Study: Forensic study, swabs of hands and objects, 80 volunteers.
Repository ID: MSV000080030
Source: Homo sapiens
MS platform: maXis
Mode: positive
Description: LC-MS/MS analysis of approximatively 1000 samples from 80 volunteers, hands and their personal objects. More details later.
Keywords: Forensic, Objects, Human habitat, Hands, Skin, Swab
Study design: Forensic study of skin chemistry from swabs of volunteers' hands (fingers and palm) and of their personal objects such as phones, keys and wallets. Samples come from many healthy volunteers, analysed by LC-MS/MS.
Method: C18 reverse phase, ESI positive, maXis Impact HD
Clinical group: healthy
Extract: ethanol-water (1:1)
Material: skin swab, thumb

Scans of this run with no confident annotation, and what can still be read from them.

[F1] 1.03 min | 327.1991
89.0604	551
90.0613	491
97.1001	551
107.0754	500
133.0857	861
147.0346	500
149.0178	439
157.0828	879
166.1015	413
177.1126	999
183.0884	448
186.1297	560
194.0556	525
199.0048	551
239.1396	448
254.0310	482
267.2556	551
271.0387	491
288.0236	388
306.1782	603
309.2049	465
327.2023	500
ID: [M+H]+ of C14H30O8; best candidate, uncertain: heptaethylene glycol, OCCOCCOCCOCCOCCOCCOCCO. Some main peaks are unassigned, so the spectrum may be mixed.

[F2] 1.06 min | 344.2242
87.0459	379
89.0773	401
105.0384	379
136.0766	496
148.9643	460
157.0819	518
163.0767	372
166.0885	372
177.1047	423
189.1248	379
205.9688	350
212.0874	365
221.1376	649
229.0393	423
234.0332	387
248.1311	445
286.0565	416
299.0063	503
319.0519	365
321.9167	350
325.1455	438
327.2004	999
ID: Ion formula probably C14H34NO8+. This spectrum alone may not be enough to confirm it. Some main peaks are unassigned, so the spectrum may be mixed.

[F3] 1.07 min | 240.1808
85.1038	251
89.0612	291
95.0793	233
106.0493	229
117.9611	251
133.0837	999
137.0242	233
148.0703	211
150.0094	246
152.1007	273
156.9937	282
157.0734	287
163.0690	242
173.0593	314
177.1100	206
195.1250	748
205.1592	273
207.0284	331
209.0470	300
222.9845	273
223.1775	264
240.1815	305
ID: Ion formula probably C10H26NO5+. This spectrum alone may not be enough to confirm it. Some main peaks are unassigned, so the spectrum may be mixed.

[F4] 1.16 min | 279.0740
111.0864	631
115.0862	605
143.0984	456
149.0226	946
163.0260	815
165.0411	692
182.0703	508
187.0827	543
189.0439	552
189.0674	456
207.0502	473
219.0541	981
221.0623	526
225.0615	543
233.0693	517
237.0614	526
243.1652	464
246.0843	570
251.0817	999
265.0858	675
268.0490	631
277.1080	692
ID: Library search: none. No formula scored well. Mass differences fit CH2O2 to 233.0693, C2H4O2 to 219.0541. By mass alone: 115.0862 C5H11N2O+.

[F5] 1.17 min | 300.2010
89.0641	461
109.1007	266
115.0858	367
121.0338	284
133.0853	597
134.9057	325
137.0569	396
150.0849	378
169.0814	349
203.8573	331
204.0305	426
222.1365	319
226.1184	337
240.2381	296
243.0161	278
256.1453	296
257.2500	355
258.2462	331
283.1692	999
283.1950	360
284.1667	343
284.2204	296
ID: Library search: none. No formula scored well. By mass alone: 115.0858 C5H11N2O+.

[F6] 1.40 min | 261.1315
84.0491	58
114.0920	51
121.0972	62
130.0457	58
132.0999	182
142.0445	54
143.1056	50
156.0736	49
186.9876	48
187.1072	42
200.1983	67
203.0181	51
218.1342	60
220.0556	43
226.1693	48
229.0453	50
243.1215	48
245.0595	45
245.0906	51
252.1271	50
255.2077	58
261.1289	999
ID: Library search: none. No formula scored well. Mass differences fit H2O to 243.1215. By mass alone: 114.0920 C6H12NO+.

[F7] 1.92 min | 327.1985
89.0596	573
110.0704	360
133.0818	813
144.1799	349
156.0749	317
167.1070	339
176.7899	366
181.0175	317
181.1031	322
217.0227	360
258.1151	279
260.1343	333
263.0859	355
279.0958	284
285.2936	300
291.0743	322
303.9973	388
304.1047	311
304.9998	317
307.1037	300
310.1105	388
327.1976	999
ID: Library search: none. No formula scored well. By mass alone: 110.0704 C5H8N3+, 89.0596 C4H9O2+. Possible markers: 110.0704 (histidine immonium), 89.0596 (polyethylene glycol unit).

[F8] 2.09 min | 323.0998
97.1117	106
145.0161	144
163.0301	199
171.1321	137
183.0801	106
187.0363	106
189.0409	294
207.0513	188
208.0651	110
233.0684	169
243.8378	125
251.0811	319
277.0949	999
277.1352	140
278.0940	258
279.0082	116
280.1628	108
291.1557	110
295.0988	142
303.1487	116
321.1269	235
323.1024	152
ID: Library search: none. Ranked ion formulas (unconfirmed): C18H15N2O4+ (45% of fragment height). Mass differences fit CH2O2 to 277.0949.

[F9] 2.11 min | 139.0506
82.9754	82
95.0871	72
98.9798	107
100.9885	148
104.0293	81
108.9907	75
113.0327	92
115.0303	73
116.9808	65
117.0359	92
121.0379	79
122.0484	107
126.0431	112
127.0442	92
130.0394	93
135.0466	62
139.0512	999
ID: Ion formula probably C6H7N2O2+. A better scan would help confirm this.

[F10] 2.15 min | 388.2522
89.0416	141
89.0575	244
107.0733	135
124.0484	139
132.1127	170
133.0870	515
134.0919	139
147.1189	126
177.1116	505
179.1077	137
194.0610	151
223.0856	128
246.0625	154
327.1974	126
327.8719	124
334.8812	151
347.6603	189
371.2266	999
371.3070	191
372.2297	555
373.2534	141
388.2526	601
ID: Ion formula probably C16H38NO9+. This ion alone may not settle the call. Some main peaks are unassigned, so the spectrum may be mixed.

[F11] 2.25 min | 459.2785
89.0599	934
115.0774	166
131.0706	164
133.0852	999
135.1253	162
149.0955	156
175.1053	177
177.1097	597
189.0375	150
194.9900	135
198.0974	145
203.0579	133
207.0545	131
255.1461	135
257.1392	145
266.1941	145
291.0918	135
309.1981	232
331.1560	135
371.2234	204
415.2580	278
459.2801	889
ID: [M+H]+ of C20H42O11, probably decaethylene glycol, OCCOCCOCCOCCOCCOCCOCCOCCOCCOCCO. Some main peaks are unassigned, so the spectrum may be mixed.

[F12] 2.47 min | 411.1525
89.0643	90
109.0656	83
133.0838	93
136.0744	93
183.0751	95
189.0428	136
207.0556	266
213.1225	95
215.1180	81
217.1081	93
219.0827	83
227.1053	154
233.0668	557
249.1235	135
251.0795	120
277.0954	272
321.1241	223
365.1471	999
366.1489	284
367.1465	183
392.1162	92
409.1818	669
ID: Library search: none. No formula scored well. Mass differences fit CH2O2 to 365.1471. By mass alone: 109.0656 C7H9O+.

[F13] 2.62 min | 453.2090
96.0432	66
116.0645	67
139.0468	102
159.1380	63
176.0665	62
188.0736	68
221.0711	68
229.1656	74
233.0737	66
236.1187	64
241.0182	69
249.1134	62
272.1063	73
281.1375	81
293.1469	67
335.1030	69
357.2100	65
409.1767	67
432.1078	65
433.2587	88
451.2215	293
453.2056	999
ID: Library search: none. No formula scored well. By mass alone: 159.1380 C9H19O2+.

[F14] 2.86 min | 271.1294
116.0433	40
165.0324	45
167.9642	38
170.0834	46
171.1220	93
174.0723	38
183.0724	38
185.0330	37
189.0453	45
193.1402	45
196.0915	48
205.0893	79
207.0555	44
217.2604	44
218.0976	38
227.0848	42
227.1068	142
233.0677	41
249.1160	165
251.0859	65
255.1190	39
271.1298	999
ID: Ion formula probably C15H20NaO3+.

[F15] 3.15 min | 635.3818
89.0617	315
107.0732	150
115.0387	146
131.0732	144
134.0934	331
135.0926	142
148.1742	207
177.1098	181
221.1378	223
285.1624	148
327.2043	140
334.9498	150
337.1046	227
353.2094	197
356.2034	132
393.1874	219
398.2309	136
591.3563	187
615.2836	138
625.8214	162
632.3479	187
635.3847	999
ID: Ion formula probably C28H59O15+. A better scan would help confirm this.

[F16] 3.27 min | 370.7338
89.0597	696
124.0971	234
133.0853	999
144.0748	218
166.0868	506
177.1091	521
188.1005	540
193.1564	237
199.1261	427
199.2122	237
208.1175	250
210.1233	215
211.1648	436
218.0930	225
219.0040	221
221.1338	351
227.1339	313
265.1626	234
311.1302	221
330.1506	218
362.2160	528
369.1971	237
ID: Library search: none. No formula scored well. By mass alone: 166.0868 C9H12NO2+, 89.0597 C4H9O2+. Possible markers: 89.0597 (polyethylene glycol unit).

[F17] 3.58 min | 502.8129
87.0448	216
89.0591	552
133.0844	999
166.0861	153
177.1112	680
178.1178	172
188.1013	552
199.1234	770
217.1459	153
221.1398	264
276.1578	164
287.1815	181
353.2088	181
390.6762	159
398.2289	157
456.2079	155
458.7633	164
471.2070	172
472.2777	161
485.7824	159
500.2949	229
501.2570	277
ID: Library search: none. No formula scored well. By mass alone: 89.0591 C4H9O2+, 87.0448 C4H7O2+. Possible markers: 89.0591 (polyethylene glycol unit).

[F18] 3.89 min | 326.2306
76.0401	96	C2H6NO2+
91.0519	133
93.0697	132	C7H9+
95.0853	138	C7H11+
109.1028	129
121.1004	214	C9H13+
147.1143	118
149.0905	140
159.1106	146
165.1275	212	C11H17O+
173.1322	116	C13H17+
186.1160	114
215.1873	160
216.1791	139
233.1906	183	C16H25O+
240.1583	999	C13H22NO3+
241.1626	132
254.1756	115	C14H24NO3+
276.6935	98
308.2165	237
309.2231	247
326.2260	256
ID: Ion formula probably C18H32NO4+. Estimated probability 0.59.
Possible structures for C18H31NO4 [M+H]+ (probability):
- 10-Nitrolinoleic acid, CCCCCC=CCC(=CCCCCCCCC(=O)O)[N+](=O)[O-] 13%
- something else 87%

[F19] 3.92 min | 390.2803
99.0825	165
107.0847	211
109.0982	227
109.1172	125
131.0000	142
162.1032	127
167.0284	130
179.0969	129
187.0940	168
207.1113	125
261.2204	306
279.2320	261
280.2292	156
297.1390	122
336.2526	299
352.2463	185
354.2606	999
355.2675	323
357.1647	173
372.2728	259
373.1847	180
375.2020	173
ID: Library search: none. No formula scored well. Mass differences fit 2 H2O to 354.2606. By mass alone: 107.0847 C8H11+.

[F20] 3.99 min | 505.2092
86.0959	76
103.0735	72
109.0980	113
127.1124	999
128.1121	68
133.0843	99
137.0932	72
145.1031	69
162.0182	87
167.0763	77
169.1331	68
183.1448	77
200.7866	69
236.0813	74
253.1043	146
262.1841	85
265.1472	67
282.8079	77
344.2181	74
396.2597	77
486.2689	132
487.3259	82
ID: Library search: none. No formula scored well. By mass alone: 127.1124 C8H15O+, 86.0959 C5H12N+.

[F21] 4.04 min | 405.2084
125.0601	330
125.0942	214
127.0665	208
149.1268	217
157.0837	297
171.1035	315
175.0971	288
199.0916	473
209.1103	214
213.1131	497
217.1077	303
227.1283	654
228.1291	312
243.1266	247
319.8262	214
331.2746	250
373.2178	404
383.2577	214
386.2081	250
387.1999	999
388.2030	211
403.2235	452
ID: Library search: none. No formula scored well. Mass differences fit H2O to 387.1999. By mass alone: 125.0601 C7H9O2+.

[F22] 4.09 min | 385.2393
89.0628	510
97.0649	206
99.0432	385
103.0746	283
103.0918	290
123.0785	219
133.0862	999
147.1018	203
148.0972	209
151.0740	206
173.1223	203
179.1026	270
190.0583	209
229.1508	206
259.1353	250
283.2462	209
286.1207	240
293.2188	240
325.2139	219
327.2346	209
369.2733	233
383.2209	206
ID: Ion formula probably C17H37O9+. A better scan would help confirm this. Some main peaks are unassigned, so the spectrum may be mixed.
